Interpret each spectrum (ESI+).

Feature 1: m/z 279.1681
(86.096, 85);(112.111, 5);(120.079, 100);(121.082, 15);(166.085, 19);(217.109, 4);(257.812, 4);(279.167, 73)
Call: [M+H]+ of C15H22N2O3; a weak lead is H-Leu-Phe-OH, CC(C)CC(N)C(=O)NC(Cc1ccccc1)C(=O)O or something close to it. Estimated probability 0.50. Eluted at 2.7 min.
Structure candidates for C15H22N2O3 [M+H]+, most likely first: H-Leu-Phe-OH, CC(C)CC(N)C(=O)NC(Cc1ccccc1)C(=O)O 50%; H-Ile-Phe, CCC(C)C(N)C(=O)NC(Cc1ccccc1)C(=O)O 6%; other 44%
Peaks: 279.167 C15H23N2O3+ (precursor); 166.085 C9H12NO2+; 120.079 C8H10N+; 112.111 C7H14N+; 86.096 C5H12N+

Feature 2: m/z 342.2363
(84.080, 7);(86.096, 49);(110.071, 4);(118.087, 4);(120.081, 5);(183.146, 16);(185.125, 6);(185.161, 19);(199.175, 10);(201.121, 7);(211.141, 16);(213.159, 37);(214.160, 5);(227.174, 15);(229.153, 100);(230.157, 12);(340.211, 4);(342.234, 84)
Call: [M+H]+ of C17H31N3O4; a weak lead is diprotin A, CCC(C)C(N)C(=O)N1CCCC1C(=O)NC(C(=O)O)C(C)CC or something close to it. Estimated probability 0.60. Eluted at 2.7 min.
Structure candidates for C17H31N3O4 [M+H]+, most likely first: diprotin A, CCC(C)C(N)C(=O)N1CCCC1C(=O)NC(C(=O)O)C(C)CC 15%; other 85%
Peaks: 342.234 C17H32N3O4+ (precursor); 229.153 C11H21N2O3+; 227.174 C12H23N2O2+; 213.159 C11H21N2O2+; 211.141 C11H19N2O2+; 201.121 C9H17N2O3+; 185.161 C10H21N2O+; 185.125 C9H17N2O2+; 183.146 C10H19N2O+; 120.081 C8H10N+; 118.087 C5H12NO2+; 110.071 C5H8N3+; 86.096 C5H12N+; 84.080 C5H10N+

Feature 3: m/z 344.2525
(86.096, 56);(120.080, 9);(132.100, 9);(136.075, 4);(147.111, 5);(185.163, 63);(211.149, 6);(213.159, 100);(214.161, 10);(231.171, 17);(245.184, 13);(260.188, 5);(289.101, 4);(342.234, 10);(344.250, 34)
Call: [M+H]+ of C17H33N3O4; a weak lead is Ile-Val-Leu, CCC(C)C(N)C(=O)NC(C(=O)NC(CC(C)C)C(=O)O)C(C)C or something close to it. Estimated probability 0.50. Eluted at 2.8 min.
Peaks: 344.250 C17H34N3O4+ (precursor); 245.184 C12H25N2O3+ (C5H9NO lost); 213.159 C11H21N2O2+; 211.149 C16H19+; 185.163 C10H21N2O+; 147.111 C6H15N2O2+; 136.075 C8H10NO+; 132.100 C6H14NO2+; 120.080 C8H10N+; 86.096 C5H12N+

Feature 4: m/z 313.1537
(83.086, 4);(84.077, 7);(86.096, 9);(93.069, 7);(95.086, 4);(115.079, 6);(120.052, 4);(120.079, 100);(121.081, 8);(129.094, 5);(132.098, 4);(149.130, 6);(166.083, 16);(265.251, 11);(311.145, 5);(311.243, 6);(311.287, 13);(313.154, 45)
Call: [M+H]+ of C18H20N2O3; a weak lead is Phe-Phe, NC(Cc1ccccc1)C(=O)NC(Cc1ccccc1)C(=O)O or something close to it. Estimated probability 0.58. Eluted at 2.8 min.
Structure candidates for C18H20N2O3 [M+H]+, most likely first: Phe-Phe, NC(Cc1ccccc1)C(=O)NC(Cc1ccccc1)C(=O)O 58%; other 42%
Peaks: 313.154 C18H21N2O3+ (precursor); 166.083 C9H12NO2+; 149.130 C11H17+; 120.079 C8H10N+; 95.086 C7H11+; 93.069 C7H9+; 86.096 C5H12N+; 83.086 C6H11+

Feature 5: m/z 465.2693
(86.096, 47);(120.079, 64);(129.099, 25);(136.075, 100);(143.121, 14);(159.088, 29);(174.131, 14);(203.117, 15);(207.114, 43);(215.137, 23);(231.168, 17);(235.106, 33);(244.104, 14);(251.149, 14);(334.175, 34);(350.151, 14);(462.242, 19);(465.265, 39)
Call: Ion formula probably C23H37N4O6+. Estimated probability 0.58. Eluted at 2.8 min.
Peaks: 465.265 C23H37N4O6+ (precursor); 235.106 C12H15N2O3+; 231.168 C11H23N2O3+; 215.137 C10H19N2O3+; 207.114 C16H15+; 203.117 C12H15N2O+; 136.075 C8H10NO+; 129.099 C6H13N2O+; 120.079 C8H10N+; 86.096 C5H12N+

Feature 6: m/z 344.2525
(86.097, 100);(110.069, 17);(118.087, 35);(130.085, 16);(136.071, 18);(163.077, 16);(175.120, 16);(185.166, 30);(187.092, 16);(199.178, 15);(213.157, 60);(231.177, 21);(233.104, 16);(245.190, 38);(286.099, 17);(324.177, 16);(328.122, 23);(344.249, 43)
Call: The ion is C17H34N3O4+. This scan alone may not settle the call. Eluted at 2.9 min.

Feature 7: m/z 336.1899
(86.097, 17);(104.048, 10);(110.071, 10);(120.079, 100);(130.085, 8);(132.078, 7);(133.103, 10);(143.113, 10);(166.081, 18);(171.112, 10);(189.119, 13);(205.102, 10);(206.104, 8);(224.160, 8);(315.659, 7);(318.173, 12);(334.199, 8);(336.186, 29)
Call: Ion formula probably C17H26N3O4+. Estimated probability 0.58. Eluted at 2.9 min.
Structure candidates for C17H25N3O4 [M+H]+, most likely first: Gly-Leu-Phe, CC(C)CC(NC(=O)CN)C(=O)NC(Cc1ccccc1)C(=O)O 21%; Leu-Gly-Phe, CC(C)CC(N)C(=O)NCC(=O)NC(Cc1ccccc1)C(=O)O 13%; Phe-Gly-Leu, CC(C)CC(NC(=O)CNC(=O)C(N)Cc1ccccc1)C(=O)O 9%; Ile-Gly-Phe, CCC(C)C(N)C(=O)NCC(=O)NC(Cc1ccccc1)C(=O)O 3%; other 54%
Peaks: 336.186 C17H26N3O4+ (precursor); 205.102 C16H13+; 171.112 C8H15N2O2+; 166.081 C4H12N3O4+; 132.078 C9H10N+; 130.085 C6H12NO2+; 120.079 C8H10N+; 110.071 C5H8N3+; 104.048 C7H6N+; 86.097 C5H12N+

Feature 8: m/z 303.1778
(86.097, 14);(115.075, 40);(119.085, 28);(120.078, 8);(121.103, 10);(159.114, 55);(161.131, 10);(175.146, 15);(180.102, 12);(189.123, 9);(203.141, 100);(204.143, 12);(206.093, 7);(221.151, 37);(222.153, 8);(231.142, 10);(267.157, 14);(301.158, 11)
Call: Mass differences fit 2 H2O to 267.157. Low-mass fragments fit 86.097 C5H12N+. Formula: undetermined. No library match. Eluted at 2.9 min.

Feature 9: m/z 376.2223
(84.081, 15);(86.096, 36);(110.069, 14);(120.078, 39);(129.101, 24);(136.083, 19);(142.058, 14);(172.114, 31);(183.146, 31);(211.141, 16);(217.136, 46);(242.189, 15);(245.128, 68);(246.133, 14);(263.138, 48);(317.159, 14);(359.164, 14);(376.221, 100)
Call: Ion C20H30N3O4+, likely [M+H]+ of C20H29N3O4; structure open. This scan alone may not settle the call. Estimated probability 0.73. Eluted at 3.0 min.
Structure candidates for C20H29N3O4 [M+H]+, most likely first: Phe-Pro-Ile, CCC(C)C(NC(=O)C1CCCN1C(=O)C(N)Cc1ccccc1)C(=O)O 15%; Leu-Phe-Pro, CC(C)CC(N)C(=O)NC(Cc1ccccc1)C(=O)N1CCCC1C(=O)O 7%; Ile-Phe-Pro, CCC(C)C(N)C(=O)NC(Cc1ccccc1)C(=O)N1CCCC1C(=O)O 4%; other 74%
Peaks: 376.221 C20H30N3O4+ (precursor); 242.189 C17H24N+; 211.141 C11H19N2O2+; 183.146 C10H19N2O+; 129.101 C6H13N2O+; 110.069 C5H8N3+; 86.096 C5H12N+; 84.081 C5H10N+

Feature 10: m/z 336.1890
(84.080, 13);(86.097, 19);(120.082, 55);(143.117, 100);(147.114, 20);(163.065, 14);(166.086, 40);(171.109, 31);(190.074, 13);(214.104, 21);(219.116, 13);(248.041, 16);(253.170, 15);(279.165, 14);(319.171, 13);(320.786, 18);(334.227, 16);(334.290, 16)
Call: Ion formula probably C17H26N3O4+. Estimated probability 0.58. Eluted at 3.0 min.
Structure candidates for C17H25N3O4 [M+H]+, most likely first: Gly-Leu-Phe, CC(C)CC(NC(=O)CN)C(=O)NC(Cc1ccccc1)C(=O)O 31%; Leu-Gly-Phe, CC(C)CC(N)C(=O)NCC(=O)NC(Cc1ccccc1)C(=O)O 7%; Gly-Ile-Phe, CCC(C)C(NC(=O)CN)C(=O)NC(Cc1ccccc1)C(=O)O 4%; other 58%
Peaks: 279.165 C15H23N2O3+ (C2H3NO lost); 214.104 C10H16NO4+; 171.109 C8H15N2O2+; 166.086 C9H12NO2+; 147.114 C11H15+; 143.117 C7H15N2O+; 86.097 C5H12N+; 84.080 C5H10N+

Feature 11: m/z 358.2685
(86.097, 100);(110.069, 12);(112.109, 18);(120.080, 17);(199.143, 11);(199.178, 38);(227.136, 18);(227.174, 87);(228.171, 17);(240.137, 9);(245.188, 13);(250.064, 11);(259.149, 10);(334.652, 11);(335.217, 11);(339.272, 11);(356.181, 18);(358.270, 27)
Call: Ion formula probably C18H36N3O4+. Estimated probability 0.87. Eluted at 3.0 min.
Structure candidates for C18H35N3O4 [M+H]+, most likely first: Leu-leu-leu, CC(C)CC(N)C(=O)NC(CC(C)C)C(=O)NC(CC(C)C)C(=O)O 14%; Ile-Ile-Ile, CCC(C)C(N)C(=O)NC(C(=O)NC(C(=O)O)C(C)CC)C(C)CC 12%; Leu-Leu-Ile, CCC(C)C(NC(=O)C(CC(C)C)NC(=O)C(N)CC(C)C)C(=O)O 6%; Leu-Ile-Ile, CCC(C)C(NC(=O)C(NC(=O)C(N)CC(C)C)C(C)CC)C(=O)O 5%; Ile-Ile-Leu, CCC(C)C(N)C(=O)NC(C(=O)NC(CC(C)C)C(=O)O)C(C)CC 4%; other 59%
Peaks: 358.270 C18H36N3O4+ (precursor); 245.188 C17H25O+; 227.174 C12H23N2O2+; 227.136 C11H19N2O3+; 199.178 C11H23N2O+; 199.143 C10H19N2O2+; 120.080 C8H10N+; 110.069 C5H8N3+; 86.097 C5H12N+

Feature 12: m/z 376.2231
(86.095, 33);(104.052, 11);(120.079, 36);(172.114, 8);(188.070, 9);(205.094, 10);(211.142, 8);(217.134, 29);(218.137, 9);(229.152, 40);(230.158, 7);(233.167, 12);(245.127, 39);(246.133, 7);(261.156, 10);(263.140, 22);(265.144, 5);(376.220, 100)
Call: Ion C20H30N3O4+, likely [M+H]+ of C20H29N3O4; structure open. This scan alone may not settle the call. Estimated probability 0.72. Eluted at 3.1 min.
Structure candidates for C20H29N3O4 [M+H]+, most likely first: Ile-Phe-Pro, CCC(C)C(N)C(=O)NC(Cc1ccccc1)C(=O)N1CCCC1C(=O)O 10%; Leu-Phe-Pro, CC(C)CC(N)C(=O)NC(Cc1ccccc1)C(=O)N1CCCC1C(=O)O 10%; Phe-Leu-Pro, CC(C)CC(NC(=O)C(N)Cc1ccccc1)C(=O)N1CCCC1C(=O)O 7%; Phe-Ile-Pro, CCC(C)C(NC(=O)C(N)Cc1ccccc1)C(=O)N1CCCC1C(=O)O 6%; Phe-Pro-Ile, CCC(C)C(NC(=O)C1CCCN1C(=O)C(N)Cc1ccccc1)C(=O)O 5%; other 62%
Peaks: 376.220 C20H30N3O4+ (precursor); 261.156 C15H21N2O2+; 245.127 C14H17N2O2+; 229.152 C11H21N2O3+; 217.134 C13H17N2O+; 211.142 C11H19N2O2+; 205.094 C11H13N2O2+; 188.070 C11H10NO2+; 120.079 C8H10N+; 86.095 C5H12N+

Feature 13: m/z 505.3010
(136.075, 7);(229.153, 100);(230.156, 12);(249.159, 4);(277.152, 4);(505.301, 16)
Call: [M+H]+ of C26H40N4O6; a weak lead is CCC(C)C(NC(=O)C1CCCN1C(=O)C(NC(=O)C(N)Cc1ccc(O)cc1)C(C)CC)C(=O)O or something close to it. Class: Polypeptides. Estimated probability 0.53. Eluted at 3.1 min.
Structure candidates for C26H40N4O6 [M+H]+, most likely first: CCC(C)C(NC(=O)C1CCCN1C(=O)C(NC(=O)C(N)Cc1ccc(O)cc1)C(C)CC)C(=O)O 38%; CCC(C)C(NC(=O)C1CCCN1C(=O)C(CC(C)C)NC(=O)C(N)Cc1ccc(O)cc1)C(=O)O (in silico) 3%; CCC(C)C(NC(=O)C(N)Cc1ccc(O)cc1)C(=O)N1CCCC1C(=O)NC(CC(C)C)C(=O)O (in silico) 3%; other 56%
Peaks: 505.301 C26H41N4O6+ (precursor); 277.152 C15H21N2O3+; 229.153 C11H21N2O3+; 136.075 C8H10NO+

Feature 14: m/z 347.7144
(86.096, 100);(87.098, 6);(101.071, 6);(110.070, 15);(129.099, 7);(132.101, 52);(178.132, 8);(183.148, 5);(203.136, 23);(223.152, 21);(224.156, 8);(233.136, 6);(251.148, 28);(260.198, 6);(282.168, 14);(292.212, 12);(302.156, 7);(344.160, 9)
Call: Low-mass fragments fit 101.071 C4H9N2O+, 86.096 C5H12N+. Formula: undetermined. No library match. Eluted at 3.1 min.

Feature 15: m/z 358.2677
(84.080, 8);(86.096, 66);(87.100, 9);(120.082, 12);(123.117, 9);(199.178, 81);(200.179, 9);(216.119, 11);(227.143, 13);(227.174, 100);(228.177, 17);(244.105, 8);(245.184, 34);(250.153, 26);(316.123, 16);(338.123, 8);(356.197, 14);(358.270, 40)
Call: Ion C18H36N3O4+, likely [M+H]+ of C18H35N3O4; structure open. Estimated probability 0.94. Eluted at 3.1 min.
Structure candidates for C18H35N3O4 [M+H]+, most likely first: Leu-leu-leu, CC(C)CC(N)C(=O)NC(CC(C)C)C(=O)NC(CC(C)C)C(=O)O 14%; Ile-Ile-Ile, CCC(C)C(N)C(=O)NC(C(=O)NC(C(=O)O)C(C)CC)C(C)CC 4%; Ile-Leu-Leu, CCC(C)C(N)C(=O)NC(CC(C)C)C(=O)NC(CC(C)C)C(=O)O 3%; Leu-Ile-Leu, CCC(C)C(NC(=O)C(N)CC(C)C)C(=O)NC(CC(C)C)C(=O)O 3%; other 76%
Peaks: 358.270 C18H36N3O4+ (precursor); 245.184 C12H25N2O3+; 227.174 C12H23N2O2+; 216.119 C10H18NO4+; 199.178 C11H23N2O+; 123.117 C9H15+; 86.096 C5H12N+; 84.080 C5H10N+

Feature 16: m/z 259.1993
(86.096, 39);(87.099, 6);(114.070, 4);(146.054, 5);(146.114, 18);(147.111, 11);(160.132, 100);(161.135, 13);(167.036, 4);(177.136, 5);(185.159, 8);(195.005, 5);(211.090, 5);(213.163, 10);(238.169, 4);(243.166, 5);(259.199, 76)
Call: Ion C13H27N2O3+, likely [M+H]+ of C13H26N2O3; structure open. This scan alone may not settle the call. Estimated probability 0.86. Eluted at 3.1 min.
Structure candidates for C13H26N2O3 [M+H]+, most likely first: Leu-leu-ome, COC(=O)C(CC(C)C)NC(=O)C(N)CC(C)C 14%; CCC(C)C(NC(=O)C(N)CC(C)C)C(=O)OC (in silico) 4%; methyl 2-(3-isopentylureido)-3-methylpentanoate, CCC(C)C(NC(=O)NCCC(C)C)C(=O)OC 3%; other 79%
Peaks: 259.199 C13H27N2O3+ (precursor); 243.166 C12H23N2O3+ (CH4 lost); 177.136 C11H17N2+ (C2H10O3 lost); 160.132 C8H18NO2+ (C5H9NO lost); 147.111 C6H15N2O2+; 86.096 C5H12N+

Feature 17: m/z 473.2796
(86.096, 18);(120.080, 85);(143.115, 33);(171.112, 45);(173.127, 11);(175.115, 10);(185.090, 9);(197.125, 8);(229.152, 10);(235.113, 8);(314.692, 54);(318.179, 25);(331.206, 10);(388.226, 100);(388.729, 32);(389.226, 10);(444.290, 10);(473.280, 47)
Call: Ion formula probably C19H37N8O6+. This spectrum alone may not be enough to confirm it. Estimated probability 0.60. Eluted at 3.2 min.
Peaks: 473.280 C19H37N8O6+ (precursor); 388.226 C15H30N7O5+ (C4H7NO lost); 235.113 C6H15N6O4+; 173.127 C8H17N2O2+; 171.112 C8H15N2O2+; 120.080 C8H10N+; 86.096 C5H12N+

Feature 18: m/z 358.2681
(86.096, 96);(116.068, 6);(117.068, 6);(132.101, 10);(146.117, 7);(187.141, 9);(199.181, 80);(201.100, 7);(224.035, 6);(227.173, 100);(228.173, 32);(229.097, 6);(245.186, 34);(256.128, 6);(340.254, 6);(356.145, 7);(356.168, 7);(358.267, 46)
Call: Ion C18H36N3O4+, likely [M+H]+ of C18H35N3O4; structure open. Estimated probability 0.96. Eluted at 3.3 min.
Structure candidates for C18H35N3O4 [M+H]+, most likely first: Leu-leu-leu, CC(C)CC(N)C(=O)NC(CC(C)C)C(=O)NC(CC(C)C)C(=O)O 14%; Ile-Ile-Ile, CCC(C)C(N)C(=O)NC(C(=O)NC(C(=O)O)C(C)CC)C(C)CC 4%; Ile-Leu-Leu, CCC(C)C(N)C(=O)NC(CC(C)C)C(=O)NC(CC(C)C)C(=O)O 3%; Leu-Ile-Leu, CCC(C)C(NC(=O)C(N)CC(C)C)C(=O)NC(CC(C)C)C(=O)O 3%; other 76%
Peaks: 358.267 C18H36N3O4+ (precursor); 340.254 C18H34N3O3+ (H2O lost); 228.173 C16H22N+; 227.173 C12H23N2O2+; 199.181 C11H23N2O+; 187.141 C9H19N2O2+; 146.117 C7H16NO2+; 132.101 C6H14NO2+; 117.068 C9H9+; 116.068 C5H10NO2+; 86.096 C5H12N+

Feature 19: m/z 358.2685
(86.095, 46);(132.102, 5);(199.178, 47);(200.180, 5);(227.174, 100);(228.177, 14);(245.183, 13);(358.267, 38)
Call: Ion C18H36N3O4+, likely [M+H]+ of C18H35N3O4; structure open. Estimated probability 0.98. Eluted at 3.3 min.
Structure candidates for C18H35N3O4 [M+H]+, most likely first: Leu-leu-leu, CC(C)CC(N)C(=O)NC(CC(C)C)C(=O)NC(CC(C)C)C(=O)O 14%; Ile-Ile-Ile, CCC(C)C(N)C(=O)NC(C(=O)NC(C(=O)O)C(C)CC)C(C)CC 4%; Ile-Leu-Leu, CCC(C)C(N)C(=O)NC(CC(C)C)C(=O)NC(CC(C)C)C(=O)O 3%; Leu-Ile-Leu, CCC(C)C(NC(=O)C(N)CC(C)C)C(=O)NC(CC(C)C)C(=O)O 3%; other 76%
Peaks: 358.267 C18H36N3O4+ (precursor); 245.183 C12H25N2O3+; 227.174 C12H23N2O2+; 199.178 C11H23N2O+; 132.102 C6H14NO2+; 86.095 C5H12N+

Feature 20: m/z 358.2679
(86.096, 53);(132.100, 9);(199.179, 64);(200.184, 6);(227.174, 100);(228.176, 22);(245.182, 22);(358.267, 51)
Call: Ion C18H36N3O4+, likely [M+H]+ of C18H35N3O4; structure open. Estimated probability 0.97. Eluted at 3.3 min.
Structure candidates for C18H35N3O4 [M+H]+, most likely first: Leu-leu-leu, CC(C)CC(N)C(=O)NC(CC(C)C)C(=O)NC(CC(C)C)C(=O)O 14%; Ile-Ile-Ile, CCC(C)C(N)C(=O)NC(C(=O)NC(C(=O)O)C(C)CC)C(C)CC 4%; Ile-Leu-Leu, CCC(C)C(N)C(=O)NC(CC(C)C)C(=O)NC(CC(C)C)C(=O)O 3%; Leu-Ile-Leu, CCC(C)C(NC(=O)C(N)CC(C)C)C(=O)NC(CC(C)C)C(=O)O 3%; other 76%
Peaks: 358.267 C18H36N3O4+ (precursor); 245.182 C12H25N2O3+; 227.174 C12H23N2O2+; 199.179 C11H23N2O+; 132.100 C6H14NO2+; 86.096 C5H12N+

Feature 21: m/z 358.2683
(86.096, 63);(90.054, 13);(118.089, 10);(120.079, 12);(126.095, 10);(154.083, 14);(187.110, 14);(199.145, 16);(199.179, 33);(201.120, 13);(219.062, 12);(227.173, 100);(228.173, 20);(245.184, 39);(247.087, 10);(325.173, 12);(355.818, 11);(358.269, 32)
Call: Ion formula probably C18H36N3O4+. Estimated probability 0.86. Eluted at 3.3 min.
Structure candidates for C18H35N3O4 [M+H]+, most likely first: Ile-Ile-Ile, CCC(C)C(N)C(=O)NC(C(=O)NC(C(=O)O)C(C)CC)C(C)CC 15%; Leu-leu-leu, CC(C)CC(N)C(=O)NC(CC(C)C)C(=O)NC(CC(C)C)C(=O)O 12%; Leu-Leu-Ile, CCC(C)C(NC(=O)C(CC(C)C)NC(=O)C(N)CC(C)C)C(=O)O 6%; Ile-Leu-Leu, CCC(C)C(N)C(=O)NC(CC(C)C)C(=O)NC(CC(C)C)C(=O)O 5%; Ile-Ile-Leu, CCC(C)C(N)C(=O)NC(C(=O)NC(CC(C)C)C(=O)O)C(C)CC 5%; other 57%
Peaks: 358.269 C18H36N3O4+ (precursor); 245.184 C12H25N2O3+; 228.173 C16H22N+; 227.173 C12H23N2O2+; 201.120 C9H17N2O3+; 199.179 C11H23N2O+; 199.145 C15H19+; 187.110 C13H15O+; 154.083 C8H12NO2+; 120.079 C8H10N+; 90.054 C3H8NO2+; 86.096 C5H12N+

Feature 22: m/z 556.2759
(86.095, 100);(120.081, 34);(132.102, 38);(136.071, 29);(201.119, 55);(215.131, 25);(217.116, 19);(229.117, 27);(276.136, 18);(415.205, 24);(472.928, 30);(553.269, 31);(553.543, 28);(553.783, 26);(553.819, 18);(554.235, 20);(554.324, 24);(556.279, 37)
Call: Low-mass fragments fit 86.095 C5H12N+. Formula: undetermined. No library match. Eluted at 3.5 min.

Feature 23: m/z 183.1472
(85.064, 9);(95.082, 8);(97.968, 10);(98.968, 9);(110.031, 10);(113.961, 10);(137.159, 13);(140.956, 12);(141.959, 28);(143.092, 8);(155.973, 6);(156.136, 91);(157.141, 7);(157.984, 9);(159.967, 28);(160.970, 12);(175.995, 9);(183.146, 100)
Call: The ion is C10H19N2O+. This scan alone may not settle the call. Eluted at 3.5 min.

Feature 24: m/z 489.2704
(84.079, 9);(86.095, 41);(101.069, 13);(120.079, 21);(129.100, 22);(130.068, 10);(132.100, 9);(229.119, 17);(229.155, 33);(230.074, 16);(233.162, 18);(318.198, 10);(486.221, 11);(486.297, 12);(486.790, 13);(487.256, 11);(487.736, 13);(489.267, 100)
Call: Low-mass fragments fit 101.069 C4H9N2O+, 86.095 C5H12N+, 84.079 C5H10N+. Formula: undetermined. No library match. Eluted at 3.6 min.

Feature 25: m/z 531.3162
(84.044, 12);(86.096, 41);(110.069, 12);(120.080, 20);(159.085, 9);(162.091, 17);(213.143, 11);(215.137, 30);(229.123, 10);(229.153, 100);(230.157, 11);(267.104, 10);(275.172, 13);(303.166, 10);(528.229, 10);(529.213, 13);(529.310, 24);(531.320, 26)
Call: Low-mass fragments fit 86.096 C5H12N+. Formula: undetermined. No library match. Eluted at 3.6 min.

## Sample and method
Species: Mus musculus
Acquired on: maXis
Strain: C57Bl/6
Extract: ethanol-water (9:1)
Genotype: wild type
Time: 6 months
Treatment: normal chow diet
Material: feces
Method: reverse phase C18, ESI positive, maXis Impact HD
Antibiotics: none
Project: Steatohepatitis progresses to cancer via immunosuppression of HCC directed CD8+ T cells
